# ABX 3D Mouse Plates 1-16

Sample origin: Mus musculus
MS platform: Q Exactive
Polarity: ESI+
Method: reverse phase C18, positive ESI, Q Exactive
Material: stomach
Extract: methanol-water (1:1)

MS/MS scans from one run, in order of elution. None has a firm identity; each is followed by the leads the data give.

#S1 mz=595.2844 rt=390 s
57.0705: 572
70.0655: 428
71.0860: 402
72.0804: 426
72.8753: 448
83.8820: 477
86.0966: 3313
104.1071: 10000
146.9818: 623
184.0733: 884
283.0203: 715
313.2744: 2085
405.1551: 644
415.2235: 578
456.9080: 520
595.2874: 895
By mass alone: 104.1071 C5H14NO+, 86.0966 C5H12N+, 57.0705 C4H9+.

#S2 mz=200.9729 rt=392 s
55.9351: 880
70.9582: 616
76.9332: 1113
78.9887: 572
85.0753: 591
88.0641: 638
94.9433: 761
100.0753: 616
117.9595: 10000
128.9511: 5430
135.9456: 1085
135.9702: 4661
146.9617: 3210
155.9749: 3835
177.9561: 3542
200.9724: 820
Reads as inorganic or metal-containing ion.

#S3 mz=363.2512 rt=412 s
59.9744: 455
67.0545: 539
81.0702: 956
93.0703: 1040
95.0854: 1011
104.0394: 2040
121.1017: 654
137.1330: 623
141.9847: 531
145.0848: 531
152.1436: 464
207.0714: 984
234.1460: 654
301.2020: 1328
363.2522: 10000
By mass alone: 152.1436 C10H18N+, 137.1330 C10H17+, 121.1017 C9H13+, 95.0854 C7H11+, 93.0703 C7H9+, 81.0702 C6H9+, 67.0545 C5H7+.

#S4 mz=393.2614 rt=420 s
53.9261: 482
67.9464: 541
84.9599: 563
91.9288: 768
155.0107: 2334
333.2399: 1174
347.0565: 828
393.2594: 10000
Ion formula probably C21H38NaO5+.
Ranked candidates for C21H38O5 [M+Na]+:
  1,4r-diacetoxy-2r-hydroxy-n-heptadeca-16-ene, C=CCCCCCCCCCCCC(CC(O)COC(C)=O)OC(C)=O, p=0.04
  1,2r-diacetoxy-4r-hydroxy-n-heptadeca-16-ene, C=CCCCCCCCCCCCC(O)CC(COC(C)=O)OC(C)=O, p=0.04
  CCCC1OC(CCCCCCCC(OC(C)=O)C(=O)OC)C(C)C1C (in silico), p=0.03
  something else, p=0.89
Peaks:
  333.2399 C19H34NaO3+
  393.2594 C21H38NaO5+ precursor

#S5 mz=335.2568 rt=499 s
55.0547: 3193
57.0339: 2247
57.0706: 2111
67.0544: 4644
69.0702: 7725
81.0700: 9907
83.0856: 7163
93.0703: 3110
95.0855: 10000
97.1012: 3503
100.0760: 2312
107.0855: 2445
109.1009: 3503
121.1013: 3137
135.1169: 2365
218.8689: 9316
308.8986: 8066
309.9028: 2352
Ion formula probably C19H36NaO3+.
Peaks:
  55.0547 C4H7+
  57.0339 C3H5O+
  57.0706 C4H9+
  67.0544 C5H7+
  69.0702 C5H9+
  81.0700 C6H9+
  83.0856 C6H11+
  93.0703 C7H9+
  95.0855 C7H11+
  97.1012 C7H13+
  107.0855 C8H11+
  109.1009 C8H13+
  121.1013 C9H13+
  135.1169 C10H15+

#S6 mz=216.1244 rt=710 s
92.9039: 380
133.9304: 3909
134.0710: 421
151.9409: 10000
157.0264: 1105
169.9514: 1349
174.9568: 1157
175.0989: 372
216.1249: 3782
Reads as inorganic or metal-containing ion.

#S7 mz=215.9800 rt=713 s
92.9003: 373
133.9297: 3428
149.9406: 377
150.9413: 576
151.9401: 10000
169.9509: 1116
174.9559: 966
Reads as inorganic or metal-containing ion.

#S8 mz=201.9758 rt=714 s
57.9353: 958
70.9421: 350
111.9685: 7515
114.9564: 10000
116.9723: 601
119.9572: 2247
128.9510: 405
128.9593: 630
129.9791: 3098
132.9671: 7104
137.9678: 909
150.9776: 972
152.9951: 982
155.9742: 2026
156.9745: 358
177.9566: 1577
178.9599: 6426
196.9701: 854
Reads as inorganic or metal-containing ion.
